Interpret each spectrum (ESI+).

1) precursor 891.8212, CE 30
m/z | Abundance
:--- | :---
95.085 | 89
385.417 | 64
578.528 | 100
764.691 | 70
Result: The ion is C56H108NO6+. The selected precursor is its M+1 isotope peak. Retention time: 21.8 min.

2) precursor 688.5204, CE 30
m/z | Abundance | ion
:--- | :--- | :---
89.059 | 100 | C4H9O2+
89.887 | 20 | 
133.085 | 96 | C6H13O3+
163.861 | 19 | 
177.112 | 37 | C8H17O4+
575.164 | 21 | 
Result: Tentatively CCCCCCCCCCCCOCCOCCOCCOCCOCCOCCOCCOCCOCCOCCOCCO or a related isomer (C34H70O12, [M+NH4]+). Estimated probability 0.67. Retention time: 21.9 min.
Ranked candidates for C34H70O12 [M+NH4]+: CCCCCCCCCCCCOCCOCCOCCOCCOCCOCCOCCOCCOCCOCCOCCO (67%); not listed (33%)

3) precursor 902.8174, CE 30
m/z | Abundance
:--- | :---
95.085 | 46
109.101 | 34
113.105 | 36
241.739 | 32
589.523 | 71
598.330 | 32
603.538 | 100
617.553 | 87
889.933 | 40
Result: The ion is C57H108NO6+. This scan alone may not settle the call. Retention time: 21.9 min.

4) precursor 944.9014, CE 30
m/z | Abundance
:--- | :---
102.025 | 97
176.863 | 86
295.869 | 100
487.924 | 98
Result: Tentative composition C61H118NO5+. This scan alone may not settle the call. Some main peaks are unassigned, so the spectrum may be mixed. Retention time: 21.9 min.

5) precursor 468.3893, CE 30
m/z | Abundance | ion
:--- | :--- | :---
89.059 | 100 | 
96.036 | 17 | 
110.149 | 18 | 
133.085 | 88 | 
283.175 | 62 | C12H27O7+
Result: C24H54NO7+; most likely C24H50O7 as [M+NH4]+. No structure assigned. Estimated probability 0.70. Retention time: 21.9 min.
Ranked candidates for C24H50O7 [M+NH4]+: Hexaethylene glycol monododecyl ether, CCCCCCCCCCCCOCCOCCOCCOCCOCCOCCO (26%); not listed (74%)

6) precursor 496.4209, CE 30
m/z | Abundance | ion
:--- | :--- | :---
88.936 | 11 | 
89.059 | 100 | 
106.013 | 13 | 
109.913 | 14 | 
133.086 | 85 | 
177.113 | 23 | 
283.176 | 44 | C12H27O7+
Result: C26H58NO7+; most likely C26H54O7 as [M+NH4]+. No structure assigned. Class: Organooxygen compounds. Estimated probability 0.90. Retention time: 21.9 min.
Ranked candidates for C26H54O7 [M+NH4]+: 3,6,9,12,15,18-Hexaoxadotriacontan-1-ol, CCCCCCCCCCCCCCOCCOCCOCCOCCOCCOCCO (30%); CCCCCCCCCCCCC(C)OCCOCCOCCOCCOCCOCCO (in silico) (7%); not listed (63%)

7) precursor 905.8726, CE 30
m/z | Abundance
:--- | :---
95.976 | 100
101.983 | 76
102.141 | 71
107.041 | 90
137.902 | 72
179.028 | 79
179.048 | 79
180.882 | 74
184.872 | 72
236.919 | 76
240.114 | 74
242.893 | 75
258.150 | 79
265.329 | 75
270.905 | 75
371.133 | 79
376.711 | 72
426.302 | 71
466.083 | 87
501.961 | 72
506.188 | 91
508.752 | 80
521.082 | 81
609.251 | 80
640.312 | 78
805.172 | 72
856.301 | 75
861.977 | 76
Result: Tentative composition C58H114NO5+. The selected precursor is its M+1 isotope peak. The spectrum may be mixed. Retention time: 21.9 min.

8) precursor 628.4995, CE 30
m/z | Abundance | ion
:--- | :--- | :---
89.059 | 93 | C4H9O2+
133.086 | 100 | C6H13O3+
177.112 | 19 | C8H17O4+
225.068 | 13 | 
389.093 | 15 | 
Result: Tentatively CCCCCCCCCCCCCCOCCOCCOCCOCCOCCOCCOCCOCCOCCO or a related isomer (C32H66O10, [M+NH4]+). Class: Organooxygen compounds. Estimated probability 0.65. Retention time: 21.9 min.
Ranked candidates for C32H66O10 [M+NH4]+: CCCCCCCCCCCCCCOCCOCCOCCOCCOCCOCCOCCOCCOCCO (65%); not listed (35%)

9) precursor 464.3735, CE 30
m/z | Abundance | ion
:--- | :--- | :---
74.096 | 100 | C4H12N+
88.112 | 20 | C5H14N+
119.844 | 7 | 
262.258 | 7 | 
401.319 | 7 | 
418.249 | 6 | 
Result: Tentative composition C28H50NO4+. Estimated probability 0.77. Retention time: 21.9 min.

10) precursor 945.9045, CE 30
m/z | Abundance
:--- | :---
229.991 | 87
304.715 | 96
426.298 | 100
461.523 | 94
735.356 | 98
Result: Tentative composition C61H118NO5+. The selected precursor is its M+1 isotope peak. Retention time: 21.9 min.

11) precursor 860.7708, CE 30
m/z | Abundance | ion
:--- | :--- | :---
136.892 | 19 | 
478.555 | 19 | 
561.493 | 25 | 
575.501 | 100 | C37H67O4+
Result: C54H102NO6+; most likely C54H98O6 as [M+NH4]+. No structure assigned. Estimated probability 0.89. Retention time: 21.9 min.

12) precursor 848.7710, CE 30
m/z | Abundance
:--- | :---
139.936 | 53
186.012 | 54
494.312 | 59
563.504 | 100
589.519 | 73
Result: The ion is C53H102NO6+. This scan alone may not settle the call. Retention time: 21.8 min.

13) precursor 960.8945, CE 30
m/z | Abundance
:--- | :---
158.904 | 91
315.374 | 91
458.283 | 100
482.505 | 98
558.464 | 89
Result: Tentative composition C61H118NO6+. Some main peaks are unassigned, so the spectrum may be mixed. Retention time: 21.9 min.

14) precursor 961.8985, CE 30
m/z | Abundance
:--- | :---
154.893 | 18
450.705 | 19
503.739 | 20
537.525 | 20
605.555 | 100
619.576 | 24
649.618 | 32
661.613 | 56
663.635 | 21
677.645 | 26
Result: The ion is C61H118NO6+. The selected precursor is its M+1 isotope peak. Retention time: 21.9 min.

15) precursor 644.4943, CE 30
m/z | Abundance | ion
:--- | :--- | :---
89.059 | 100 | C4H9O2+
133.086 | 84 | C6H13O3+
177.112 | 25 | C8H17O4+
283.036 | 15 | 
Result: Tentatively CCCCCCCCCCCCOCCOCCOCCOCCOCCOCCOCCOCCOCCOCCO or a related isomer (C32H66O11, [M+NH4]+). Class: Organooxygen compounds. Estimated probability 0.59. Retention time: 21.9 min.
Ranked candidates for C32H66O11 [M+NH4]+: CCCCCCCCCCCCOCCOCCOCCOCCOCCOCCOCCOCCOCCOCCO (59%); CCCCCCCCCCCCC(O)COCCOCCOCCOCCOCCOCCOCCOCCOCCO (4%); not listed (37%)

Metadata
Source: Caenorhabditis elegans
Instrument: Thermo Orbitrap ID-X Tribrid
Run details: material: whole worms (day 1 adults); time: day 1 adult; medium: NGM plates with OP50, 51 mM NaCl; genotype: osm-8(dr170) mutant; method: positive mode lipidomics, C18; chromatography: Reversed phase; Thermo Accucore Vanquish C18+ UHPLC (100 x 2.1mm, 1.5um)
Study: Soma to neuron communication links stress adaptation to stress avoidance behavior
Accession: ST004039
